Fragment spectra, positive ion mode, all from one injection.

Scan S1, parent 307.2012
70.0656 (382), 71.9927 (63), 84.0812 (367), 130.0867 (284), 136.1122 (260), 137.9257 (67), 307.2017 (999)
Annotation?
Tentative composition C17H27N2O3+. This spectrum alone may not be enough to confirm it. Observed at 122 s.

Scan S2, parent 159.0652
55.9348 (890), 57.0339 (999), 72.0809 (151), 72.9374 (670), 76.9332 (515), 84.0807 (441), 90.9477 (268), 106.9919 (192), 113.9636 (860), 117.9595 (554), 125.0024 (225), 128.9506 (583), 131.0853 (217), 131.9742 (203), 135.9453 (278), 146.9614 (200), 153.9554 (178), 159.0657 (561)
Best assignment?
Small ions: 57.0339 C3H5O+. Observed at 126 s.

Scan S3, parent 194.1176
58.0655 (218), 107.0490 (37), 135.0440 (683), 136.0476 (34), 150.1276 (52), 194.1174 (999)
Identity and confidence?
Precursor loses C3H9N to 135.0440. Peaks explained: 150.1276 C10H16N+, 135.0440 C8H7O2+, 107.0490 C7H7O+, 58.0655 C3H8N+. [M]+ of C11H16NO2; a weak lead is (4-carboxyphenyl)methyl-trimethylazanium, C[N+](C)(C)Cc1ccc(C(=O)O)cc1 or something close to it. Observed at 128 s.
Possible structures for C11H16NO2 [M]+ (probability): (4-carboxyphenyl)methyl-trimethylazanium, C[N+](C)(C)Cc1ccc(C(=O)O)cc1: 0.50; (3-carboxyphenyl)methyl-trimethylazanium, C[N+](C)(C)Cc1cccc(C(=O)O)c1: 0.06; none of these: 0.44

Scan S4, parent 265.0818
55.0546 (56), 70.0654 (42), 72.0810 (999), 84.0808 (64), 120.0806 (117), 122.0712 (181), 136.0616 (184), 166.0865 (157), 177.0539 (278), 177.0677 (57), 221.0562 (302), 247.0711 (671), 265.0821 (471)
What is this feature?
Precursor loses H2O to 247.0711. Tentative composition C12H13N2O5+. Observed at 120 s.

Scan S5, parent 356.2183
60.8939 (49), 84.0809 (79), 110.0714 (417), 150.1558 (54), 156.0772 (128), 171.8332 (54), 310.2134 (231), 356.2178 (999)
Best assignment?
Precursor loses CH2O2 to 310.2134. Tentative composition C17H30N3O5+. This scan alone may not settle the call. Observed at 119 s.

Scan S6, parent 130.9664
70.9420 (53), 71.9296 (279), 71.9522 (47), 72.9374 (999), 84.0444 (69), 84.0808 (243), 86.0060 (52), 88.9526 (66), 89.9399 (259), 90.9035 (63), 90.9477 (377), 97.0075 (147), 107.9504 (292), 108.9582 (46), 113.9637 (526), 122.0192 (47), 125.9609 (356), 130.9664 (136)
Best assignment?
Reads as inorganic or metal-containing ion. Observed at 126 s.

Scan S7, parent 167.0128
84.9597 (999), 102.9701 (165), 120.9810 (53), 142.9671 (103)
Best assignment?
Probably not a sample metabolite as such: calcium adduct ion, CaC5H7N2O2+. Observed at 122 s.

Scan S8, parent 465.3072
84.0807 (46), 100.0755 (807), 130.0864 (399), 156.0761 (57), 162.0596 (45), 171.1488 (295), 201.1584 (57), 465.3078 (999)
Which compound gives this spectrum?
Tentative composition C24H41N4O5+. This scan alone may not settle the call. Observed at 127 s.

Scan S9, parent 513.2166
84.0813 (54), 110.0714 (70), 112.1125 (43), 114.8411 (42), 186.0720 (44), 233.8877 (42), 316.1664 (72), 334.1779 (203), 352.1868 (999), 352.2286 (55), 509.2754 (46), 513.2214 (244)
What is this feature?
Small ions: 110.0714 C5H8N3+, 84.0813 C5H10N+. Observed at 131 s.

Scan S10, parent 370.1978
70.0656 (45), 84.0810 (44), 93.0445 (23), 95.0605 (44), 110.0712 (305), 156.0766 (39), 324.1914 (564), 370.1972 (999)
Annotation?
Precursor loses CH2O2 to 324.1914. Peaks explained: 324.1914 C16H26N3O4+, 156.0766 C6H10N3O2+, 110.0712 C5H8N3+, 95.0605 C5H7N2+, 84.0810 C5H10N+, 70.0656 C4H8N+. Ion C17H28N3O6+, likely [M+H]+ of C17H27N3O6; structure open. Observed at 126 s.
Possible structures for C17H27N3O6 [M+H]+ (probability): O=C(O)CCCCCCCCC(O)C(=O)NC(Cc1cnc[nH]1)C(=O)O (in silico): 0.09; O=C(O)CCCCCCCC(O)CC(=O)NC(Cc1cnc[nH]1)C(=O)O (in silico): 0.05; none of these: 0.86

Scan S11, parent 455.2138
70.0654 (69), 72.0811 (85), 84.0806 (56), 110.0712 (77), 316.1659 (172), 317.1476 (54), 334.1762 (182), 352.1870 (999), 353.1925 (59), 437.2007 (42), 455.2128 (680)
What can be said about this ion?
Tentative composition C20H31N4O8+. Another ion of the same compound would help confirm this. Observed at 132 s.

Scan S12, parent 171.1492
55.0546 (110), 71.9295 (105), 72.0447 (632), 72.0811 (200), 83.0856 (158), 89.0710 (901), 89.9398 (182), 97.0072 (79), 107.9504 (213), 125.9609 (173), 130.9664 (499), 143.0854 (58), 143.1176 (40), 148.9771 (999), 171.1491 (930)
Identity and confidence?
Fragments: 89.0710 C3H9N2O+, 72.0811 C4H10N+, 72.0447 C3H6NO+. Tentative composition C9H19N2O+. Observed at 130 s.

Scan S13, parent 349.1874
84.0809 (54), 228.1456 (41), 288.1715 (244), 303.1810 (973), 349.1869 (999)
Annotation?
Small ions: 84.0809 C5H10N+. Tentative formulas, best first: C17H25N4O4+ (score 0.13, explains 57%). Observed at 124 s.

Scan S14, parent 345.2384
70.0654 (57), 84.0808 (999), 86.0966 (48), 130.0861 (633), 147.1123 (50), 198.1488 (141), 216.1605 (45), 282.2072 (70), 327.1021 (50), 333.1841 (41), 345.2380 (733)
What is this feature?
Fragment formulas: 198.1488 C11H20NO2+, 130.0861 C6H12NO2+, 84.0808 C5H10N+. Ion C17H33N2O5+, likely [M+H]+ of C17H32N2O5; structure open. Observed at 123 s.
Possible structures for C17H32N2O5 [M+H]+ (probability): NCCCCC(NC(=O)CCCCCCCCCC(=O)O)C(=O)O (in silico): 0.15; none of these: 0.85

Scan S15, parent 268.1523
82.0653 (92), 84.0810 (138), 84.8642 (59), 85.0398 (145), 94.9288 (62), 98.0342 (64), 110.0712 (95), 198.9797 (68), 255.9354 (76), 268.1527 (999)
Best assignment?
Composition C12H23NNaO4+; not identified further. Another ion of the same compound would help confirm this. Observed at 123 s.

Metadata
Source: Mus musculus
Instrument: Q Exactive
Study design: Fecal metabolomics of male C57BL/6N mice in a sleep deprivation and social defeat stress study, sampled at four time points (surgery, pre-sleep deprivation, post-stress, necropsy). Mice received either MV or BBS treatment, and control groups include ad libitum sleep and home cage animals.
Sleep: sleep deprivation
Strain: C57BL/6N
Time: post stress
Latitude and longitude as deposited: 42.06 N, 87.67 W
Method: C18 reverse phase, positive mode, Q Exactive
Material: stool
Treatment: MV
Extract: methanol-water (1:1)
Dataset: ONR Primary - Stool
Tags: sleep, GNPS, ONR, Stool, Metabolomics
